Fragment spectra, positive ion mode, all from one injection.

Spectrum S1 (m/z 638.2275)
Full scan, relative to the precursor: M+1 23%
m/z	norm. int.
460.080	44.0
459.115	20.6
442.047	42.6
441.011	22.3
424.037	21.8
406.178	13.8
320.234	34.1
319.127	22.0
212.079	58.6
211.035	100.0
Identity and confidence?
Ion formula probably C26H40NO17+. A better scan would help confirm this. Some main peaks are unassigned, so the spectrum may be mixed. Observed at 43.6 min. Energy setting: 35.

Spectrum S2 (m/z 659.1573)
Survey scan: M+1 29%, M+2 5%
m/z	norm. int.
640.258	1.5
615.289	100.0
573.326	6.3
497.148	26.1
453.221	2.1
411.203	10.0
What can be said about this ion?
Ion formula probably C26H36KO17+. Another ion of the same compound would help confirm this. Some main peaks are unassigned, so the spectrum may be mixed. Observed at 43.6 min. Energy setting: 35.

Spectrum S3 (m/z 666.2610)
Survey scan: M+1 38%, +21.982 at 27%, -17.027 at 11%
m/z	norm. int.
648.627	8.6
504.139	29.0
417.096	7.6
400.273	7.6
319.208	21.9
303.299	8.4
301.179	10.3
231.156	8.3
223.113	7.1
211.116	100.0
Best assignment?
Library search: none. Formula: undetermined. Observed at 43.6 min. Energy setting: 35.

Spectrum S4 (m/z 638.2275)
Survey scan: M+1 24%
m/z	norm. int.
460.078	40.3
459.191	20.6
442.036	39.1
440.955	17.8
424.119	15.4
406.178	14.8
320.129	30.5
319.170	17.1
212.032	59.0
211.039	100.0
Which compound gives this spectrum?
Ion formula probably C26H40NO17+. A better scan would help confirm this. Confidence 0.81. Observed at 43.6 min. Energy setting: 35.
Peak formulas, by exact mass: m/z 211.039 C13H7O3+; m/z 212.032 C9H8O6+•; m/z 319.170 C22H23O2+; m/z 320.129 C20H18NO3+; m/z 406.178 C25H26O5+•

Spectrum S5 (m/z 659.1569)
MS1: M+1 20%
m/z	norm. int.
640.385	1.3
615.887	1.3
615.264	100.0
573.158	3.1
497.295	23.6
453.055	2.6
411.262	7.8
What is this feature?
Ion formula probably C26H36KO17+. Another ion of the same compound would help confirm this. Some main peaks are unassigned, so the spectrum may be mixed. Observed at 43.6 min. Energy setting: 35.

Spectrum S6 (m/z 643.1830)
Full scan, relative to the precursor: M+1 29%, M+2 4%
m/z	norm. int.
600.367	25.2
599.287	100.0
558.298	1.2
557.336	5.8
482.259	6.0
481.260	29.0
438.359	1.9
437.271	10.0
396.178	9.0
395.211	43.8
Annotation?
Ion formula probably C26H36NaO17+. Another ion of the same compound would help confirm this. Some main peaks are unassigned, so the spectrum may be mixed. Observed at 43.6 min. Energy setting: 35.

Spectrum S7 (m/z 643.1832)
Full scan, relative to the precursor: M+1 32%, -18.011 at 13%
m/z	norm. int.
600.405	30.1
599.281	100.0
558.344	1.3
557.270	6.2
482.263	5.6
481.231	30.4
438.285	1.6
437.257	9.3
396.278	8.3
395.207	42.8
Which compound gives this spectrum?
Ion formula probably C26H36NaO17+. Another ion of the same compound would help confirm this. Some main peaks are unassigned, so the spectrum may be mixed. Observed at 43.7 min. Energy setting: 35.

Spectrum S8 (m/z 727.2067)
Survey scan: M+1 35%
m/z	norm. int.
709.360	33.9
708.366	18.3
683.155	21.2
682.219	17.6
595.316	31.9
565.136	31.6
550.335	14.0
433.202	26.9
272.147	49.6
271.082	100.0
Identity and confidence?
Ion formula probably C32H39O19+. Some main peaks are unassigned, so the spectrum may be mixed. Observed at 44.0 min. Energy setting: 35.

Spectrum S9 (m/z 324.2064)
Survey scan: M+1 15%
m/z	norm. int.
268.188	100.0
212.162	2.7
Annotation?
The ion is C20H26N3O+. A better scan would help confirm this. Some main peaks are unassigned, so the spectrum may be mixed. Observed at 44.3 min. Energy setting: 35.

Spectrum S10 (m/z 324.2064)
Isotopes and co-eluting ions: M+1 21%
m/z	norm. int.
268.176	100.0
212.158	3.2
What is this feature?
The ion is C20H26N3O+. A better scan would help confirm this. Some main peaks are unassigned, so the spectrum may be mixed. Observed at 44.4 min. Energy setting: 35.

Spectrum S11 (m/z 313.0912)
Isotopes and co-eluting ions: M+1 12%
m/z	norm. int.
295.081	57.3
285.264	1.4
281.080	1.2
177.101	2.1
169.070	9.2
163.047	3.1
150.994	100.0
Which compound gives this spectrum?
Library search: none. Formula candidates: C13H12F3N4O2+, score 0.20. Mass differences fit H2O to 295.081. Observed at 44.4 min. Energy setting: 35.

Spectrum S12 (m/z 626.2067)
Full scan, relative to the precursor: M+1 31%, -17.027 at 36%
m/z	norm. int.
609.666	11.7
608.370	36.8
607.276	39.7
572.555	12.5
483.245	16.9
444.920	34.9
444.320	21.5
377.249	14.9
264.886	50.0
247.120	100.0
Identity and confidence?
Ion formula probably C28H36NO15+. Some main peaks are unassigned, so the spectrum may be mixed. Observed at 44.6 min. Energy setting: 35.

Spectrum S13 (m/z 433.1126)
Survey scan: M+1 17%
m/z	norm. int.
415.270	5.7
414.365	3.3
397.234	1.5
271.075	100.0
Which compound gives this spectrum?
Ion formula probably C21H21O10+. A better scan would help confirm this. Confidence 0.84. Observed at 44.6 min. Energy setting: 35.
Peak formulas, by exact mass: m/z 271.075 C19H11O2+

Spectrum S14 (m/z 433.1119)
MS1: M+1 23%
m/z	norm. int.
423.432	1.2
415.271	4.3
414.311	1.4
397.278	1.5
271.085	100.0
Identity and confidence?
Ion formula probably C21H21O10+. A better scan would help confirm this. Some main peaks are unassigned, so the spectrum may be mixed. Observed at 44.6 min. Energy setting: 35.

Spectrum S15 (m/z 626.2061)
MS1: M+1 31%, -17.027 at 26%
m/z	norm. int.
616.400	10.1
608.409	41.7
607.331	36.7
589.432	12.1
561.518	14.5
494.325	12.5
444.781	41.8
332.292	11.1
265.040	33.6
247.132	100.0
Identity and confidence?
Ion formula probably C28H36NO15+. A better scan would help confirm this. Some main peaks are unassigned, so the spectrum may be mixed. Observed at 44.6 min. Energy setting: 35.

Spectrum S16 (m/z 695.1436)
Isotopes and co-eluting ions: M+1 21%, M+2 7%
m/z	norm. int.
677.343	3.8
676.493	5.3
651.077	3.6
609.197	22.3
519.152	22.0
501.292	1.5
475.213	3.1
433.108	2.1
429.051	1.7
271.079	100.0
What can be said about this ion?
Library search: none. Formula candidates: C22H37N2O19P2+, score 0.10. Observed at 44.6 min. Energy setting: 35.

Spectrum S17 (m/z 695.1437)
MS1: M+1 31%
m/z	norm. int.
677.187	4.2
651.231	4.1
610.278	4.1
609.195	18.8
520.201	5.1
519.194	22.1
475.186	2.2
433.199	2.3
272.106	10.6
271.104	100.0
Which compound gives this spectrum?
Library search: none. Formula: undetermined. Observed at 44.7 min. Energy setting: 35.

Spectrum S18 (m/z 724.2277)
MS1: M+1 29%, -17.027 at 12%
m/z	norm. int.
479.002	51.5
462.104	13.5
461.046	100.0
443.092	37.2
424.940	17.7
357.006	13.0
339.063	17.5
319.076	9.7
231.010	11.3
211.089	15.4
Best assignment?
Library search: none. Formula: undetermined. Observed at 44.8 min. Energy setting: 35.

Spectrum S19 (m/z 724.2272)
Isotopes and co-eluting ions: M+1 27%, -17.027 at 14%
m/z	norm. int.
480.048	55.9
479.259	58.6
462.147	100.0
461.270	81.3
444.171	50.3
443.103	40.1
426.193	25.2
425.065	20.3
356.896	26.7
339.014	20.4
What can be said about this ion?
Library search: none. Formula: undetermined. Observed at 44.9 min. Energy setting: 35.

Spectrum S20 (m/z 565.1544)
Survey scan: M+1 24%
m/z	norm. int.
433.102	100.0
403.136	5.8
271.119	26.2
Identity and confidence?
Ion formula probably C26H29O14+. A better scan would help confirm this. Observed at 45.0 min. Energy setting: 35.

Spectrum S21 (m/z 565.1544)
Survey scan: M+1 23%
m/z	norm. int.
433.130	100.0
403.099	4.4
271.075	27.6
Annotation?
Ion formula probably C26H29O14+. A better scan would help confirm this. Confidence 0.89. Observed at 45.0 min. Energy setting: 35.
Peak formulas, by exact mass: m/z 271.075 C19H11O2+; m/z 433.130 C25H21O7+

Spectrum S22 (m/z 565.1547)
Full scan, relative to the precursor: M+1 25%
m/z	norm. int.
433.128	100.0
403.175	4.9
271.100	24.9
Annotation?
Ion formula probably C26H29O14+. Confidence 0.67. Observed at 45.0 min. Energy setting: 35.
Peak formulas, by exact mass: m/z 403.175 C22H27O7+; m/z 433.128 C25H21O7+

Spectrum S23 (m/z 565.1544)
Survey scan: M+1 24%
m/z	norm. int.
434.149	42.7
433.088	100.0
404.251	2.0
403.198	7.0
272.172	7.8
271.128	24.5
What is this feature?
The ion is C26H29O14+. A better scan would help confirm this. Observed at 45.1 min. Energy setting: 35.

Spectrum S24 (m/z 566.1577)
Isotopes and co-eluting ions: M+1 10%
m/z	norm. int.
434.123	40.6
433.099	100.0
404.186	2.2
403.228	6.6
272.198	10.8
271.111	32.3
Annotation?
Ion formula probably C26H29O14+. What was isolated is the M+1 isotope of that ion. Confidence 0.73. Observed at 45.1 min. Energy setting: 35.

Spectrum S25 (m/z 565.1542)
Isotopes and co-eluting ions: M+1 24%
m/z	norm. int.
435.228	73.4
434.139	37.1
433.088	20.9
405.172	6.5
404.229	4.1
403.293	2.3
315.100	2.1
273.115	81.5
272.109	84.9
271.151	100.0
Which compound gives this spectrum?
Ion formula probably C26H29O14+. A better scan would help confirm this. Observed at 45.2 min. Energy setting: 35.

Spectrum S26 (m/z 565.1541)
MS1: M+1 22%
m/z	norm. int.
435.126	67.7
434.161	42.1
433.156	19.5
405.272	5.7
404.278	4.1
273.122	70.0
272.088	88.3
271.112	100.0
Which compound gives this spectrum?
Ion formula probably C26H29O14+. A better scan would help confirm this. Observed at 45.3 min. Energy setting: 35.

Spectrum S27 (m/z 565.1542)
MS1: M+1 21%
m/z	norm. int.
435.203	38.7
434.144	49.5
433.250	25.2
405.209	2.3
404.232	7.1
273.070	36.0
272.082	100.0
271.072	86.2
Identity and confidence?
Ion formula probably C26H29O14+. A better scan would help confirm this. Observed at 45.3 min. Energy setting: 35.

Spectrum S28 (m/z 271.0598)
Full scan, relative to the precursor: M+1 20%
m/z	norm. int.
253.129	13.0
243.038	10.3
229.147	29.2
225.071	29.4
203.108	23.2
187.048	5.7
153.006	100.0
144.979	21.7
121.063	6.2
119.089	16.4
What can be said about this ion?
Ion formula probably C15H11O5+. A better scan would help confirm this. Some main peaks are unassigned, so the spectrum may be mixed. Observed at 45.3 min. Energy setting: 35.

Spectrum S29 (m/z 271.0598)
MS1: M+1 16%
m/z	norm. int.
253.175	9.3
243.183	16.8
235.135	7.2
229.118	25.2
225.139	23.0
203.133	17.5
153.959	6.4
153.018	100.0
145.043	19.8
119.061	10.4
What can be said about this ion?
Ion formula probably C15H11O5+. Observed at 45.3 min. Energy setting: 35.

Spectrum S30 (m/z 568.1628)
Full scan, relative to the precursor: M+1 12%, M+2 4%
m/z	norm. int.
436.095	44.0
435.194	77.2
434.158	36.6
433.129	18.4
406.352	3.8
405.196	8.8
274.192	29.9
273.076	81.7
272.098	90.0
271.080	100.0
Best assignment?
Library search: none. Formula candidates: C17H34N3O16S+, score 0.27. Observed at 45.4 min. Energy setting: 35.

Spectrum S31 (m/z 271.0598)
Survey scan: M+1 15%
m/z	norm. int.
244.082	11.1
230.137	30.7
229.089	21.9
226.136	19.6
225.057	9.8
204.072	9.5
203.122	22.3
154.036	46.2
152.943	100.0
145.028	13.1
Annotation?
Ion formula probably C15H11O5+. A better scan would help confirm this. Observed at 45.4 min. Energy setting: 35.

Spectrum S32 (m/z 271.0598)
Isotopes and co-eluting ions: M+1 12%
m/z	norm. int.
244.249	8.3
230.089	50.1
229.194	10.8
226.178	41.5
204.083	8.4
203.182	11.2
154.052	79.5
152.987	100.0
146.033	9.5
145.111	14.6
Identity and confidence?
Ion formula probably C15H11O5+. A better scan would help confirm this. Observed at 45.4 min. Energy setting: 35.

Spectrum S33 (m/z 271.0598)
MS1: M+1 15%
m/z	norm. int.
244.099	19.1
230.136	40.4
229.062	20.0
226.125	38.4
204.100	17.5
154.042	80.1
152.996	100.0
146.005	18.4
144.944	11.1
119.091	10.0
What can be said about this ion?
Ion formula probably C15H11O5+. A better scan would help confirm this. Observed at 45.5 min. Energy setting: 35.

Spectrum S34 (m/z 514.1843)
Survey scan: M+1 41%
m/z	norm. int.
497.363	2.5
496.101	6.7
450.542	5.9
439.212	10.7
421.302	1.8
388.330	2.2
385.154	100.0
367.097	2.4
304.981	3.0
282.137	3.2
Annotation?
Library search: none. Formula: undetermined. Observed at 45.5 min. Energy setting: 35.

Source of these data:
Listed for the study as a whole: Petroselinum crispum, blank sample
MS platform: LTQ-FT (Thermo Fisher Scientific)
Run details: treatment: cultivation shelf grown; organism: Petroselinum crispum; tissue: root; cultivar: Paramount
Study: LC-MS analysis of parsley
Accession: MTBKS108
